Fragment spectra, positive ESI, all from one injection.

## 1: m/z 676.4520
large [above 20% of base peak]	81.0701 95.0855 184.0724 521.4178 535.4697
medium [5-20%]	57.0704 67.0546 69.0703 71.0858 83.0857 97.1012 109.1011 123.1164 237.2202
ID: Small ions: 123.1164 C9H15+, 109.1011 C8H13+, 97.1012 C7H13+, 95.0855 C7H11+, 83.0857 C6H11+, 81.0701 C6H9+, 71.0858 C5H11+, 69.0703 C5H9+, 67.0546 C5H7+, 57.0704 C4H9+. Ranked ion formulas (unconfirmed): C35H67NO9P+ (100% of fragment height). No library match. tR 20.7 min.

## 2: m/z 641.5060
large [above 20% of base peak]	106.0497 [C3H8NO3+] 145.0601 [C5H9N2O3+] 237.2202 [C16H29O+] 266.2466 [C17H32NO+] 294.2415 [C18H32NO2+] 381.2729 [C21H37N2O4+] 399.2827
medium [5-20%]	60.0449 [C2H6NO+] 83.0856 [C6H11+] 97.1011 [C7H13+] 219.2099 [C16H27+] 280.2618 284.2571 [C17H34NO2+] 312.2512
ID: C36H69N2O7+; most likely C36H68N2O7 as [M+H]+. No structure assigned. Likely class: Carboxylic acids and derivatives. tR 20.7 min.
Structure candidates for C36H68N2O7 [M+H]+, most likely first: 0.10 CC(C)CCCCCCCCCCCC(=O)OC(CCCCCCCCCCC(C)C)CC(=O)NCC(=O)NC(CO)C(=O)O; 0.08 Topostin D (D640), CCCCCCCCCCCCCC(CC(=O)NCC(=O)NC(CO)C(=O)O)OC(=O)CCCCCCCCCCCC(C)C; 0.82 something else

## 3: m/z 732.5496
large [above 20% of base peak]	58.0656 [C3H8N+] 81.0701 [C6H9+] 95.0855 [C7H11+] 184.0725 [C5H15NO4P+] 577.5159
medium [5-20%]	57.0704 [C4H9+] 69.0702 [C5H9+] 71.0859 [C5H11+] 83.0858 [C6H11+] 85.1014 [C6H13+] 97.1012 [C7H13+] 109.1012 [C8H13+] 123.1163 [C9H15+] 538.4455 [C32H60NO5+]
ID: The ion is C40H79NO8P+. Likely class: Glycerophospholipids. tR 20.8 min.

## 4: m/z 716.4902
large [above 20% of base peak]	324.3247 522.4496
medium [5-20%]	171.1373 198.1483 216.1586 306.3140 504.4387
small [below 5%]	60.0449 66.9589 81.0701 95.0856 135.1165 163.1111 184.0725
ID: Ranked ion formulas (unconfirmed): C38H70NO11+ (89% of fragment height). Under C38H70NO11+: peaks explained: 522.4496 C32H60NO4+, 504.4387 C32H58NO3+, 324.3247 C21H42NO+, 306.3140 C21H40N+, 216.1586 C11H22NO3+, 198.1483 C11H20NO2+, 171.1373 C10H19O2+, 60.0449 C2H6NO+. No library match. tR 20.6 min.

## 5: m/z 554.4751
large [above 20% of base peak]	76.0396 [C2H6NO2+] 237.2210 [C16H29O+] 312.2518 [C18H34NO3+]
medium [5-20%]	83.0856 [C6H11+] 95.0854 [C7H11+] 97.1012 [C7H13+] 109.1010 [C8H13+] 121.1009 [C9H13+] 135.1160 [C10H15+] 219.2102 [C16H27+] 442.2077 498.2724
small [below 5%]	123.1167 [C9H15+] 441.2069
ID: Tentatively CC(C)CCCCCCCCCCCC(=O)OC(CCCCCCCCCCC(C)C)CC(=O)NCC(=O)O or a related isomer (C33H63NO5, [M+H]+). Likely class: Carboxylic acids and derivatives. tR 20.8 min.
Structure candidates for C33H63NO5 [M+H]+, most likely first: 0.09 CC(C)CCCCCCCCCCCC(=O)OC(CCCCCCCCCCC(C)C)CC(=O)NCC(=O)O; 0.09 Topostin B-553, CCCCCCCCCCCCCC(CC(=O)NCC(=O)O)OC(=O)CCCCCCCCCCCC(C)C; 0.04 NAGly 15:0/16:0, CCCCCCCCCCCCCCC(=O)OC(CCCCCCCC)CCCCCCC(=O)NCC(=O)O; 0.78 something else

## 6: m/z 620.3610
large [above 20% of base peak]	334.2394 426.3197 [C24H44NO5+]
medium [5-20%]	57.0704 [C4H9+] 89.0599 [C4H9O2+] 124.0060 133.0856 [C6H13O3+] 171.1372 [C10H19O2+] 184.0723 210.1846 [C13H24NO+] 216.1589 [C11H22NO3+] 228.1951 [C13H26NO2+] 277.2150 [C18H29O2+] 352.2498 408.3095 [C24H42NO4+]
ID: Tentative composition C30H54NO12+. tR 20.7 min.

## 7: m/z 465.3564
large [above 20% of base peak]	67.0546 [C5H7+] 81.0701 [C6H9+] 83.0856 [C6H11+] 95.0857 [C7H11+] 109.1011 [C8H13+]
medium [5-20%]	69.0702 [C5H9+] 97.1012 [C7H13+] 111.0805 [C7H11O+] 121.1007 [C9H13+] 123.1159 [C9H15+] 135.1165 [C10H15+] 155.1060 [C9H15O2+] 173.1160 465.3539 [C28H49O5+ precursor]
ID: Tentative composition C28H49O5+. May be an in-source fragment. tR 20.6 min.

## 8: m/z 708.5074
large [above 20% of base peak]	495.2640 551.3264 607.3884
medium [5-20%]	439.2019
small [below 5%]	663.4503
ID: Ranked ion formulas (unconfirmed): C44H71NO4P+ (100% of fragment height). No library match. tR 20.9 min.

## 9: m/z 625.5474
large [above 20% of base peak]	70.0655 [C4H8N+] 115.0864 [C5H11N2O+]
medium [5-20%]	116.0702 [C5H10NO2+] 347.3044 365.3138 366.2995 [C22H40NO3+] 383.3256 [C22H43N2O3+]
small [below 5%]	133.0968 159.0757 251.2357 351.2987 357.3095 369.3099
ID: C37H73N2O5+; most likely C37H72N2O5 as [M+H]+. No structure assigned. Likely class: Carboxylic acids and derivatives. tR 20.6 min.
Structure candidates for C37H72N2O5 [M+H]+, most likely first: 0.19 Ornithine-containing lipid, CC(C)CCCCCCCCCCCC(=O)OC(CCCCCCCCCCCC(C)C)CC(=O)NC(CCCN)C(=O)O; 0.05 CCCCCCCCCCCCCCC(CC(=O)NC(CCCN)C(=O)O)OC(=O)CCCCCCCCCCCC(C)C (in silico); 0.76 something else

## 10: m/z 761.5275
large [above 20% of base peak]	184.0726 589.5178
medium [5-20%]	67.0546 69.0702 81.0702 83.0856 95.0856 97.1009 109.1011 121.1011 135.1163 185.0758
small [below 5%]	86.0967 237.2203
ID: Small ions: 135.1163 C10H15+, 121.1011 C9H13+, 109.1011 C8H13+, 97.1009 C7H13+, 95.0856 C7H11+, 83.0856 C6H11+, 81.0702 C6H9+, 69.0702 C5H9+, 67.0546 C5H7+. No confident formula. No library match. tR 20.7 min.

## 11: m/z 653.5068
large [above 20% of base peak]	106.0497 [C3H8NO3+] 145.0601 [C5H9N2O3+] 237.2206 [C16H29O+] 266.2469 [C17H32NO+]
medium [5-20%]	60.0449 [C2H6NO+] 95.0857 [C7H11+] 109.1010 [C8H13+] 167.9400 249.2209 [C17H29O+] 278.2465 [C18H32NO+] 294.2424 [C18H32NO2+] 312.2527 [C18H34NO3+] 381.2724 399.2851 [C21H39N2O5+]
ID: C37H69N2O7+; most likely C37H68N2O7 as [M+H]+. No structure assigned. Likely class: Carboxylic acids and derivatives. tR 20.9 min.
Structure candidates for C37H68N2O7 [M+H]+, most likely first: 0.30 CCCCCCC=CCCCCCCCC(=O)OC(CCCCCCCC)CCCCCCC(=O)NCC(=O)NC(CO)C(=O)O; 0.04 CC(C)CCCCCCCC=CCCC(=O)OC(CCCCCCCCCCCC(C)C)CC(=O)NCC(=O)NC(CO)C(=O)O; 0.66 something else

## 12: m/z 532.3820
large [above 20% of base peak]	57.0705 [C4H9+ (*C(C)(C)C)] 89.0598 121.0643 [C8H9O+] 133.0856 165.0904 [C10H13O2+] 277.2147 [C18H29O2+ (*CCOCCOc1ccc(C(C)(C)CC(C)(C)C)cc1)]
medium [5-20%]	67.0708 67.0744 149.0956 [C10H13O+] 160.1425 177.1116 233.1881 277.0263 391.2834
ID: [M+NH4]+ of C28H50O8, probably CC(C)(C)CC(C)(C)c1ccc(OCCOCCOCCOCCOCCOCCOCCO)cc1. Likely class: Benzene and substituted derivatives. tR 20.8 min.
Structure candidates for C28H50O8 [M+NH4]+, most likely first: 0.77 CC(C)(C)CC(C)(C)c1ccc(OCCOCCOCCOCCOCCOCCOCCO)cc1; 0.23 something else

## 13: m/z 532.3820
large [above 20% of base peak]	57.0704 [C4H9+ (*C(C)(C)C)] 89.0598 121.0643 [C8H9O+] 133.0852 165.0905 [C10H13O2+] 233.1894 [C16H25O+ (*CCOc1ccc(C(C)(C)CC(C)(C)C)cc1)] 277.2158 [C18H29O2+ (*CCOCCOc1ccc(C(C)(C)CC(C)(C)C)cc1)]
medium [5-20%]	87.0441 [C4H7O2+] 149.0954 [C10H13O+] 177.1117 209.1168 [C12H17O3+] 281.0430 351.0583
small [below 5%]	147.0799 [C10H11O+]
ID: [M+NH4]+ of C28H50O8, probably CC(C)(C)CC(C)(C)c1ccc(OCCOCCOCCOCCOCCOCCOCCO)cc1. Likely class: Benzene and substituted derivatives. tR 20.7 min.
Structure candidates for C28H50O8 [M+NH4]+, most likely first: 0.78 CC(C)(C)CC(C)(C)c1ccc(OCCOCCOCCOCCOCCOCCOCCO)cc1; 0.22 something else

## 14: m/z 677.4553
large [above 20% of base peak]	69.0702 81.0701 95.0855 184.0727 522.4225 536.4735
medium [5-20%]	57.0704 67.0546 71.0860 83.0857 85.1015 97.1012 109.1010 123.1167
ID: Small ions: 123.1167 C9H15+, 109.1010 C8H13+, 97.1012 C7H13+, 95.0855 C7H11+, 85.1015 C6H13+, 83.0857 C6H11+, 81.0701 C6H9+, 71.0860 C5H11+, 69.0702 C5H9+, 67.0546 C5H7+, 57.0704 C4H9+. No confident formula. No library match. tR 20.9 min.

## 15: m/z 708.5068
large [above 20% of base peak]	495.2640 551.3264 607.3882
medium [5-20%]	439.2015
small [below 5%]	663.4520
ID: Ranked ion formulas (unconfirmed): C46H66N3O3+ (96% of fragment height). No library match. tR 20.7 min.

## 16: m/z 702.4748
large [above 20% of base peak]	508.4340 [C31H58NO4+]
medium [5-20%]	95.0855 [C7H11+] 210.1843 [C13H24NO+] 228.1948 [C13H26NO2+] 490.4231 [C31H56NO3+]
small [below 5%]	60.0449 [C2H6NO+] 81.0700 [C6H9+] 83.0856 97.1011 109.1010 [C8H13+] 198.1845 253.2516 298.2723 561.4847 [C36H65O4+]
ID: Tentative composition C37H68NO11+. tR 20.6 min.

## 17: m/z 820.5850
large [above 20% of base peak]	184.0727 [C9H12O4+•] 644.5558 [C36H74N3O6+] 820.5865 [C42H82N3O12+ precursor]
small [below 5%]	686.5679
ID: C42H82N3O12+; most likely C21H39NO6 as [2M+NH4]+. No structure assigned. This ion alone may not settle the call. tR 20.9 min.

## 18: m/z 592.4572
large [above 20% of base peak]	334.2393 [C17H36NO3S+] 574.4470 [C32H64NO5S+]
medium [5-20%]	95.0855 [C7H11+] 109.1010 [C8H13+] 124.0059 [C2H6NO3S+] 252.2677 [C17H34N+] 258.2419 [C15H32NO2+] 352.2499 [C17H38NO4S+]
small [below 5%]	69.0702 71.0859 83.0857 97.1012 123.1163 320.2248
ID: Tentatively CC(C)CCCCCCCCCCCC(O)C(CS(=O)(=O)O)NC(=O)C(O)CCCCCCCCCCC(C)C or a related isomer (C32H65NO6S, [M+H]+). Likely class: Fatty Acyls. tR 20.6 min.
Structure candidates for C32H65NO6S [M+H]+, most likely first: 0.35 CC(C)CCCCCCCCCCCC(O)C(CS(=O)(=O)O)NC(=O)C(O)CCCCCCCCCCC(C)C; 0.12 CCCCCCCCCCCCCCC(O)C(CS(=O)(=O)O)NC(=O)C(O)CCCCCCCCCCCCC; 0.53 something else

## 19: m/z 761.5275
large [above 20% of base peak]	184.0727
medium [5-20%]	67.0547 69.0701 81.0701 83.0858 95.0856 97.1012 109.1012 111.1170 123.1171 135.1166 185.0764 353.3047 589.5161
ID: Small ions: 135.1166 C10H15+, 123.1171 C9H15+, 111.1170 C8H15+, 109.1012 C8H13+, 97.1012 C7H13+, 95.0856 C7H11+, 83.0858 C6H11+, 81.0701 C6H9+, 69.0701 C5H9+, 67.0547 C5H7+. No confident formula. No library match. tR 20.9 min.

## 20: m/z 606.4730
large [above 20% of base peak]	124.0059 [C2H6NO3S+] 334.2393 [C17H36NO3S+] 352.2498 [C17H38NO4S+]
medium [5-20%]	109.1010 [C8H13+] 570.4524 [C33H64NO4S+] 588.4634 [C33H66NO5S+]
small [below 5%]	57.0703 69.0702 81.0701 83.0857 95.0855 [C7H11+] 97.1011 123.1165 252.2675
ID: C33H68NO6S+; most likely C33H67NO6S as [M+H]+. No structure assigned. Likely class: Fatty Acyls. tR 20.7 min.
Structure candidates for C33H67NO6S [M+H]+, most likely first: 0.07 CC(C)CCCCCCCCCCCC(O)C(=O)NC(CS(=O)(=O)O)C(O)CCCCCCCCCCCC(C)C (in silico); 0.04 CCCCCCCCCCCCCCC(O)C(=O)NC(CS(=O)(=O)O)C(O)CCCCCCCCCCCCCC; 0.89 something else

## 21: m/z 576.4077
large [above 20% of base peak]	57.0704 [C4H9+] 81.0701 [C6H9+] 89.0599 [C4H9O2+] 95.0857 [C7H11+] 133.0852 [C6H13O3+] 165.0905 [C10H13O2+] 233.1895 [C16H25O+] 277.2155 [C18H29O2+]
medium [5-20%]	69.0702 [C5H9+] 83.0858 [C6H11+] 87.0442 [C4H7O2+] 121.0646 [C8H9O+] 180.1383 [C11H18NO+] 209.1161 [C12H17O3+]
ID: Tentatively Anapoe-X-114, CC(C)(C)CC(C)(C)c1ccc(OCCOCCOCCOCCOCCOCCOCCOCCO)cc1 (C30H54O9, [M+NH4]+). Likely class: Benzene and substituted derivatives. tR 20.6 min.
Structure candidates for C30H54O9 [M+NH4]+, most likely first: 0.69 Anapoe-X-114, CC(C)(C)CC(C)(C)c1ccc(OCCOCCOCCOCCOCCOCCOCCOCCO)cc1; 0.31 something else

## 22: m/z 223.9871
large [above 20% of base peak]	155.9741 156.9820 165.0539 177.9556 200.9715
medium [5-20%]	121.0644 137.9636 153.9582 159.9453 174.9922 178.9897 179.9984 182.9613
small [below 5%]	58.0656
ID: Reads as inorganic or metal-containing ion. tR 20.6 min.

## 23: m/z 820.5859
large [above 20% of base peak]	184.0725 [C9H12O4+•] 644.5560 [C36H74N3O6+] 820.5872 [C42H82N3O12+ precursor]
ID: Tentative composition C42H82N3O12+. This ion alone may not settle the call. tR 20.8 min.

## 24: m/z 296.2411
large [above 20% of base peak]	59.0497 [C3H7O+] 117.0906 [C6H13O2+]
medium [5-20%]	57.0704 [C4H9+] 95.0853 [C7H11+] 141.1267 [C9H17O+] 175.1325 251.1843 [C12H27O5+]
small [below 5%]	113.1054 156.1368
ID: Tentative composition C14H34NO5+. tR 20.8 min.
Structure candidates for C14H30O5 [M+NH4]+, most likely first: 0.27 CCOCC(C)OCC(C)OCC(C)OCC(C)O; 0.08 2-[2-[2-(2-ethoxypropoxy)propoxy]propoxy]propan-1-ol, CCOC(C)COC(C)COC(C)COC(C)CO; 0.03 CCOCCCOCCCOCCCOCCCO (in silico); 0.62 something else

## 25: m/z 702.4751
large [above 20% of base peak]	508.4340 [C31H58NO4+]
medium [5-20%]	95.0855 [C7H11+] 210.1843 [C13H24NO+] 228.1948 [C13H26NO2+] 490.4232 [C31H56NO3+]
small [below 5%]	60.0449 [C2H6NO+] 67.0546 81.0701 [C6H9+] 83.0857 109.1010 198.1843 253.2514 298.2725 561.4853 [C36H65O4+]
ID: Tentative composition C37H68NO11+. tR 20.8 min.

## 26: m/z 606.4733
large [above 20% of base peak]	124.0059 [C2H6NO3S+] 334.2393 [C17H36NO3S+] 352.2498 [C17H38NO4S+]
medium [5-20%]	570.4523 [C33H64NO4S+] 588.4629 [C33H66NO5S+]
small [below 5%]	69.0702 81.0701 83.0857 95.0855 [C7H11+] 97.1011 109.1010 [C8H13+] 123.1164 252.2676 254.2463
ID: C33H68NO6S+; most likely C33H67NO6S as [M+H]+. No structure assigned. Likely class: Fatty Acyls. tR 20.9 min.
Structure candidates for C33H67NO6S [M+H]+, most likely first: 0.07 CC(C)CCCCCCCCCCCC(O)C(=O)NC(CS(=O)(=O)O)C(O)CCCCCCCCCCCC(C)C (in silico); 0.04 CCCCCCCCCCCCCCC(O)C(=O)NC(CS(=O)(=O)O)C(O)CCCCCCCCCCCCCC; 0.89 something else

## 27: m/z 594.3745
large [above 20% of base peak]	109.1010 [C8H13+] 184.0725 [C5H15NO4P+] 335.2423 [C17H35O6+] 336.2380 [C16H34NO6+] 453.3559 [C27H49O5+] 576.4492
medium [5-20%]	66.9679 67.0545 [C5H7+] 81.0700 [C6H9+] 95.0856 [C7H11+] 124.0057 173.1166 [C9H17O3+] 334.2400 439.3010
ID: Tentative composition C29H57NO9P+. Likely class: Glycerophospholipids. tR 20.7 min.

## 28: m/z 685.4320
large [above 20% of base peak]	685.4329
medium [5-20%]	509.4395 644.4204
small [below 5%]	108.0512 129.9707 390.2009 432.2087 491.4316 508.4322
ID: The ion is C42H63NaO4P+. This ion alone may not settle the call. tR 20.8 min.

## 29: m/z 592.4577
large [above 20% of base peak]	334.2394 [C17H36NO3S+] 574.4471 [C32H64NO5S+]
medium [5-20%]	109.1011 [C8H13+] 124.0060 [C2H6NO3S+] 252.2673 [C17H34N+] 258.2417 [C15H32NO2+] 352.2498 [C17H38NO4S+]
small [below 5%]	69.0702 81.0701 83.0857 95.0855 [C7H11+] 97.1013 123.1167 320.2234
ID: Tentatively CC(C)CCCCCCCCCCCC(O)C(CS(=O)(=O)O)NC(=O)C(O)CCCCCCCCCCC(C)C or a related isomer (C32H65NO6S, [M+H]+). Likely class: Fatty Acyls. tR 20.8 min.
Structure candidates for C32H65NO6S [M+H]+, most likely first: 0.35 CC(C)CCCCCCCCCCCC(O)C(CS(=O)(=O)O)NC(=O)C(O)CCCCCCCCCCC(C)C; 0.12 CCCCCCCCCCCCCCC(O)C(CS(=O)(=O)O)NC(=O)C(O)CCCCCCCCCCCCC; 0.53 something else

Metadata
Sample origin: Polaribacter dokdonensis
Mass spectrometer: Q Exactive Plus
Study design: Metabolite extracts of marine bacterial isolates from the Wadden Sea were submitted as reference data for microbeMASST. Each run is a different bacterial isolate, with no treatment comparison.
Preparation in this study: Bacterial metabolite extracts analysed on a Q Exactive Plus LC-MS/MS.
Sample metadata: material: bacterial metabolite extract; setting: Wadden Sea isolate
Title: microbeMASST submission MPI Bremen
